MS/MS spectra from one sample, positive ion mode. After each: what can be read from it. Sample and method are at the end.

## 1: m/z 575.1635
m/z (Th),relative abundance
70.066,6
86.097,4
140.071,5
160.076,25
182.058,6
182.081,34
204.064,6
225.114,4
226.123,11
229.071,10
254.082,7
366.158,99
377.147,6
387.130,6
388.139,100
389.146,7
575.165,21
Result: Small ions: 160.076 C10H10NO+, 140.071 C7H10NO2+, 70.066 C4H8N+. Tentative formulas, best first: C28H28N2NaO10+ (97% of fragment height). It comes off at 616 s.

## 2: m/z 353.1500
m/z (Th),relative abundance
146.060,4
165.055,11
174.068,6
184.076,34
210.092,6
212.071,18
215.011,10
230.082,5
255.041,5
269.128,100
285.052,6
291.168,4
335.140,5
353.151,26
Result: Tentative formulas, best first: C20H21N2O4+ (81% of fragment height). The first would be C20H20N2O4 as [M+H]+. Under C20H21N2O4+: fragment formulas: 335.140 C20H19N2O3+, 269.128 C16H17N2O2+, 255.041 C13H7N2O4+, 230.082 C13H12NO3+, 212.071 C13H10NO2+, 210.092 C14H12NO+, 184.076 C12H10NO+, 165.055 C9H9O3+, 146.060 C9H8NO+. It comes off at 618 s.

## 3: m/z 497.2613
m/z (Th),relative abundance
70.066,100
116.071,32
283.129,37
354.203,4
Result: Small ions: 116.071 C5H10NO2+, 70.066 C4H8N+. It comes off at 619 s.

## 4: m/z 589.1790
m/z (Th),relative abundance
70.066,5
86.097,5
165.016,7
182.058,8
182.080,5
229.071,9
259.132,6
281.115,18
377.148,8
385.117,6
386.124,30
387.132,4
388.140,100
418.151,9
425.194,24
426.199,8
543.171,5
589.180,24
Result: Small ions: 86.097 C5H12N+, 70.066 C4H8N+. It comes off at 620 s.

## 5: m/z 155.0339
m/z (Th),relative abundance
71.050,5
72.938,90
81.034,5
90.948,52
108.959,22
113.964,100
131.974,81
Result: Composition C7H7O4+; not identified further. A better scan would help confirm this. Some main peaks are unassigned, so the spectrum may be mixed. It comes off at 620 s.

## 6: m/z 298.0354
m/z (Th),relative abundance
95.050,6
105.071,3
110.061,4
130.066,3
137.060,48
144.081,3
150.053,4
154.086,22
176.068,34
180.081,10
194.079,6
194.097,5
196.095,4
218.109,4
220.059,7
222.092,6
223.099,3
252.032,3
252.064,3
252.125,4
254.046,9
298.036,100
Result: Ion formula probably C10H13NNaO6S+. It comes off at 621 s.
Ranked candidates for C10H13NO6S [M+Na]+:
  2-[(2,5-dimethoxyphenyl)sulfonylamino]acetic acid, COc1ccc(OC)c(S(=O)(=O)NCC(=O)O)c1 0.07
  COc1ccc(S(=O)(=O)N(C)CC(=O)O)cc1O (in silico) 0.03
  none of these 0.90
Assigned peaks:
  m/z 95.050 C6H7O+
  m/z 105.071 C8H9+
  m/z 110.061 C6H8NO+
  m/z 130.066 C9H8N+
  m/z 137.060 C8H9O2+
  m/z 144.081 C10H10N+
  m/z 150.053 C6H9NNaO2+
  m/z 154.086 C8H12NO2+
  m/z 176.068 C8H11NNaO2+
  m/z 194.079 C8H13NNaO3+
  m/z 220.059 C9H11NNaO4+ (loss of CH2O2S)
  m/z 252.032 C9H11NNaO4S+ (loss of CH2O2)
  m/z 254.046 C9H13NNaO4S+ (loss of CO2)
  m/z 298.036 C10H13NNaO6S+ (precursor)

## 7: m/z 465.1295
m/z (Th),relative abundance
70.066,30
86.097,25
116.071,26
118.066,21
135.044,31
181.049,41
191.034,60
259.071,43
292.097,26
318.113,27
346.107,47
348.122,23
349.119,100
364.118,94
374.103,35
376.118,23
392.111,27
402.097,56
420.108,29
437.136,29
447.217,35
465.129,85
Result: Neutral losses: CO to 437.136. Small ions: 118.066 C8H8N+, 116.071 C5H10NO2+, 86.097 C5H12N+, 70.066 C4H8N+. It comes off at 621 s.

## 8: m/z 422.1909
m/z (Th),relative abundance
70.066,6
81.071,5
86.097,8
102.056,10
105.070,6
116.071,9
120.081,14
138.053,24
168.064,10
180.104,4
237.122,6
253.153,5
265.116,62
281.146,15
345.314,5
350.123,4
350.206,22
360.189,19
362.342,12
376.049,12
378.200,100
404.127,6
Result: Small ions: 120.081 C8H10N+, 116.071 C5H10NO2+, 105.070 C8H9+, 102.056 C4H8NO2+. It comes off at 636 s.

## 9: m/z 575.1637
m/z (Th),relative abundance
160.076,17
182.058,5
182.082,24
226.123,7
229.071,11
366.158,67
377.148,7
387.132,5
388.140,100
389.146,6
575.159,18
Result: Tentative formulas, best first: C28H28N2NaO10+ (100% of fragment height). It comes off at 642 s.

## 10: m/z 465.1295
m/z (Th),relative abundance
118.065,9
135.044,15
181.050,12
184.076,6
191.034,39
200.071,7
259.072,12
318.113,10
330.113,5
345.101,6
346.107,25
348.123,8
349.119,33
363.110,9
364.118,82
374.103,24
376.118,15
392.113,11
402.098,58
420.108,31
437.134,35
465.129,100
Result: Tentative formulas, best first: C24H21N2O8+ (97% of fragment height). The first would be C24H20N2O8 as [M+H]+. Under C24H21N2O8+: peaks explained: 437.134 C23H21N2O7+, 420.108 C23H18NO7+, 402.098 C23H16NO6+, 392.113 C22H18NO6+, 376.118 C22H18NO5+, 374.103 C22H16NO5+, 364.118 C21H18NO5+, 349.119 C20H17N2O4+, 346.107 C21H16NO4+, 330.113 C21H16NO3+, 318.113 C20H16NO3+, 259.072 C13H11N2O4+, 200.071 C12H10NO2+, 191.034 C10H7O4+, 184.076 C12H10NO+, 181.050 C9H9O4+, 135.044 C8H7O2+, 118.065 C8H8N+. It comes off at 646 s.

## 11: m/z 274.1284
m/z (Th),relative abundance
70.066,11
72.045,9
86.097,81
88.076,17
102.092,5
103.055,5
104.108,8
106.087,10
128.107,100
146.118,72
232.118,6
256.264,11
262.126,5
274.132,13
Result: Ion formula probably C12H20NO6+. It comes off at 648 s.
Assigned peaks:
  m/z 70.066 C4H8N+
  m/z 72.045 C3H6NO+
  m/z 86.097 C5H12N+
  m/z 88.076 C4H10NO+
  m/z 102.092 C5H12NO+
  m/z 103.055 C8H7+
  m/z 104.108 C5H14NO+
  m/z 106.087 C4H12NO2+
  m/z 128.107 C7H14NO+
  m/z 146.118 C7H16NO2+
  m/z 232.118 C10H18NO5+ (loss of C2H2O)
  m/z 274.132 C12H20NO6+ (precursor)

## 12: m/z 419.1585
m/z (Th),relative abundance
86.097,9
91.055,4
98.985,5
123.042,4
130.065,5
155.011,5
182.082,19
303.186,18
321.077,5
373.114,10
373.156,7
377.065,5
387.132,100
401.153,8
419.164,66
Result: Small ions: 130.065 C9H8N+, 86.097 C5H12N+. It comes off at 649 s.

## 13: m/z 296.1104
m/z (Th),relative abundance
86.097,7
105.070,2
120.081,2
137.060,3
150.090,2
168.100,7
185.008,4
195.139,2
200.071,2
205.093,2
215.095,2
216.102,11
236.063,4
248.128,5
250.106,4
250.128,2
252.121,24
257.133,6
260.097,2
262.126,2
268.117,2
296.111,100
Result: Neutral losses: CO2 to 252.121, CH2O2 to 250.106. Small ions: 120.081 C8H10N+, 105.070 C8H9+, 86.097 C5H12N+. It comes off at 652 s.

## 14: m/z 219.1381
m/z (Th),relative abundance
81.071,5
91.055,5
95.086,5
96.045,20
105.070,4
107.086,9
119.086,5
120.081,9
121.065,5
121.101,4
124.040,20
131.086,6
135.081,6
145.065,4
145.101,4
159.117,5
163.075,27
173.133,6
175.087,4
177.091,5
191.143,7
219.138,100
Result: Neutral losses: CO to 191.143, C3H6 to 177.091, CH2O2 to 173.133, C4H8 to 163.075. Small ions: 173.133 C13H17+, 159.117 C12H15+, 145.101 C11H13+, 135.081 C9H11O+, 131.086 C10H11+, 121.101 C9H13+, 121.065 C8H9O+, 119.086 C9H11+, 107.086 C8H11+, 105.070 C8H9+, 95.086 C7H11+, 91.055 C7H7+, 81.071 C6H9+. It comes off at 655 s.

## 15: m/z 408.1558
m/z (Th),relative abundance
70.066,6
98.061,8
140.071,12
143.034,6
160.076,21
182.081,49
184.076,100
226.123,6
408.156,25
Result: Small ions: 143.034 C6H7O4+, 140.071 C7H10NO2+, 98.061 C5H8NO+, 70.066 C4H8N+. Tentative formulas, best first: C22H22N3O5+ (91% of fragment height); C20H27NO6P+ (94% of fragment height). It comes off at 658 s.

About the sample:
Acquired on: Q Exactive
Sample: run type: blank
Dataset: Comparative genomics metabolomics analysis of Streptomyces species
